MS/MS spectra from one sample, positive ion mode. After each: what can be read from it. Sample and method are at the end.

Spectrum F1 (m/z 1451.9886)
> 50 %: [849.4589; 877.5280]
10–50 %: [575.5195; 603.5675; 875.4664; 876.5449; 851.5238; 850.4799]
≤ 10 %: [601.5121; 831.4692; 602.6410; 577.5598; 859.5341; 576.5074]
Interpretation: Tentative composition C79H146NaO17P2+. A better scan would help confirm this. Much of the strong signal is not assigned to this ion. RT = 66.6 min

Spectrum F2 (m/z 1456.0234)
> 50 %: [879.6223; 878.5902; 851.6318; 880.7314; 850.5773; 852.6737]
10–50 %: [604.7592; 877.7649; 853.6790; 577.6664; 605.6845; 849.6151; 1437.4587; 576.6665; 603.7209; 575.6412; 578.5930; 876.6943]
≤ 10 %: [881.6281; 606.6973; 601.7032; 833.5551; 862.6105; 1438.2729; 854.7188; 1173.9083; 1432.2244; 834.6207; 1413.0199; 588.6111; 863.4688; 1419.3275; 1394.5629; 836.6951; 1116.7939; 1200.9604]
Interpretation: Tentative composition C81H149O17P2+. This ion alone may not settle the call. Much of the strong signal is not assigned to this ion. RT = 66.6 min

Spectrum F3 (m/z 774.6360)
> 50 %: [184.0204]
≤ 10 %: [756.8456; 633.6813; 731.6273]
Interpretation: Tentative composition C44H89NO7P+. A better scan would help confirm this. Much of the strong signal is not assigned to this ion. RT = 66.7 min

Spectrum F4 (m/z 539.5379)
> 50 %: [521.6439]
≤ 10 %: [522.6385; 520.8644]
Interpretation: The ion is C35H71O3+. A better scan would help confirm this. Much of the strong signal is not assigned to this ion. RT = 66.7 min

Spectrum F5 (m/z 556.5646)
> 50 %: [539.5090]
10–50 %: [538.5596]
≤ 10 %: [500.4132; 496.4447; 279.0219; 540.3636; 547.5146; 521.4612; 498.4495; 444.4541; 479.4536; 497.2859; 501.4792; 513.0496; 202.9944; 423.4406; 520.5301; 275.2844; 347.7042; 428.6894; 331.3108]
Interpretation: Tentative composition C35H74NO3+. A better scan would help confirm this. RT = 66.7 min

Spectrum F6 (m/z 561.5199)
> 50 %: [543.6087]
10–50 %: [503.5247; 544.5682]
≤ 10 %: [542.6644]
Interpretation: Likely inorganic or metal-containing ion. (p = 0.65). RT = 66.7 min

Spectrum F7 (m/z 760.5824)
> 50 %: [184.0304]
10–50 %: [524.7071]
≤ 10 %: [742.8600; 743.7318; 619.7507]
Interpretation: A weak lead: PC 34:1, C42H82NO8P, [M+H]+. (p = 0.57). RT = 66.9 min

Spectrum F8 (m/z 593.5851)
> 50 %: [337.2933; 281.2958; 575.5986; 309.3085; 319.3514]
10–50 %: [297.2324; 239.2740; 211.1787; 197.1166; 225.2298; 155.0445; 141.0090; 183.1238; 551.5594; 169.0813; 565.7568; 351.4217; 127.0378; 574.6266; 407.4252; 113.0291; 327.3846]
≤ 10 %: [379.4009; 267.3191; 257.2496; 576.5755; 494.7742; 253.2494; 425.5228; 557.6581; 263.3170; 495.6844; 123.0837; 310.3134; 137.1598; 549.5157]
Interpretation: Tentative composition C39H77O3+. A better scan would help confirm this. RT = 66.9 min

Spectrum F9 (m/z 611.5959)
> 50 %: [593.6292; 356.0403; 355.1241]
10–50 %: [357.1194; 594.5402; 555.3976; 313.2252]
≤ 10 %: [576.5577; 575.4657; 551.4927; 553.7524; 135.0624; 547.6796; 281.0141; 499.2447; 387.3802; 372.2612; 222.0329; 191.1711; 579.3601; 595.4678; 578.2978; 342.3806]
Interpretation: Tentative composition C39H79O4+. A better scan would help confirm this. RT = 66.9 min

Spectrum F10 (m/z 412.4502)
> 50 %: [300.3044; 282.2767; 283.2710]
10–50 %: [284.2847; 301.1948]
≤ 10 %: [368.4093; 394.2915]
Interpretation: The ion is C27H58NO+. A better scan would help confirm this. Much of the strong signal is not assigned to this ion. RT = 66.9 min

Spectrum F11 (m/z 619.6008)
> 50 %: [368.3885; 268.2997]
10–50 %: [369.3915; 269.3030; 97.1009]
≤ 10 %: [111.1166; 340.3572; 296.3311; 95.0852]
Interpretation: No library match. No formula scored well. Low-mass fragments fit 111.1166 C8H15+, 97.1009 C7H13+. RT = 66.9 min

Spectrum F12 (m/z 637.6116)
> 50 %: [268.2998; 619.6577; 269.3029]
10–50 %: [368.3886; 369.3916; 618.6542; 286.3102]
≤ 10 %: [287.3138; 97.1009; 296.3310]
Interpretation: Likely inorganic or metal-containing ion. A better scan would help confirm this. (p = 0.78). RT = 67.0 min

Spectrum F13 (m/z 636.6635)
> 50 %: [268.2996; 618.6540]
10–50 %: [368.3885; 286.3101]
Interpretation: Tentatively N-[(2S,3R)-3-hydroxyoctadecan-2-yl]tetracosanamide, CCCCCCCCCCCCCCCCCCCCCCCC(=O)NC(C)C(O)CCCCCCCCCCCCCCC or a related isomer (C42H85NO2, [M+H]+). (p = 0.53). RT = 67.0 min.
Possible structures for C42H85NO2 [M+H]+ (probability): N-[(2S,3R)-3-hydroxyoctadecan-2-yl]tetracosanamide, CCCCCCCCCCCCCCCCCCCCCCCC(=O)NC(C)C(O)CCCCCCCCCCCCCCC (0.53) | N-(1-hydroxyoctadecan-2-yl)tetracosanamide, CCCCCCCCCCCCCCCCCCCCCCCC(=O)NC(CO)CCCCCCCCCCCCCCCC (0.05) | something else (0.42)
Annotated peaks: m/z 268.2996 C18H38N+ | m/z 286.3101 C18H40NO+ | m/z 368.3885 C24H50NO+ | m/z 618.6540 C42H84NO+ (loss of H2O)

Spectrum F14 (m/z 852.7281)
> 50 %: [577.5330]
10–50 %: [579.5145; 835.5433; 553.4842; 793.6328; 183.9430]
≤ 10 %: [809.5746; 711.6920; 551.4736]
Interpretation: Tentative composition C51H98NO8+. A better scan would help confirm this. RT = 67.0 min

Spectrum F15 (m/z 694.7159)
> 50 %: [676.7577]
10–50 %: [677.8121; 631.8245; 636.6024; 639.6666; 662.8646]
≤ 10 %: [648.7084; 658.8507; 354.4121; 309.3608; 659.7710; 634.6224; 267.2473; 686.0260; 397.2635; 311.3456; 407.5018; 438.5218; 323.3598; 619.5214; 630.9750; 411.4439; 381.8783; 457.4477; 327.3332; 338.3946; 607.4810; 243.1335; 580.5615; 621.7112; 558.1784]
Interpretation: Likely inorganic or metal-containing ion. (p = 0.65). RT = 67.1 min

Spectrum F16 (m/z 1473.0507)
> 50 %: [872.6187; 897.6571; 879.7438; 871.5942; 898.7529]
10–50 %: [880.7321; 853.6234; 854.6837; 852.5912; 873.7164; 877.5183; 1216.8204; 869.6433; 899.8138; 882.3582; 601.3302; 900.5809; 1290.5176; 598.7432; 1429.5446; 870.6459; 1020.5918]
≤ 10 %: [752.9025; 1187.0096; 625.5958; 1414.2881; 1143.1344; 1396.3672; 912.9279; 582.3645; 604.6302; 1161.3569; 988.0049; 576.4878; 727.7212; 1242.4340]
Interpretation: Tentative composition C81H152NO17P2+. Much of the strong signal is not assigned to this ion. RT = 67.1 min

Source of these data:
Organism: Homo sapiens
MS platform: LTQ Orbitrap Velos
Material: Calu-3 2B4 cells
Time: 24 hours
Treatment: MERS-CoV delta4b mutant infection
Method: lipidomics, positive mode
Study: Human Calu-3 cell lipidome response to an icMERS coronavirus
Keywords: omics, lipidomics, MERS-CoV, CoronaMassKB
